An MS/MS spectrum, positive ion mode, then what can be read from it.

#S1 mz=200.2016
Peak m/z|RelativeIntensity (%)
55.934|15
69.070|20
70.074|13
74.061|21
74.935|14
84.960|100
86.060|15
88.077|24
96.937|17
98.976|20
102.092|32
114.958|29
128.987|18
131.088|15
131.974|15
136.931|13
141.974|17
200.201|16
Ion formula probably C12H26NO+. Some main peaks are unassigned, so the spectrum may be mixed. Observed at 8.3 min.

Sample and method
Organism or sample type: Penicillium atramentosum
Mass spectrometer: impact
Sample: medium: cheese curd agar; strain: RS17; treatment: monoculture (no partner)
Data set: Fungi IKproject pooledbiologicalreplicates MS2
MassIVE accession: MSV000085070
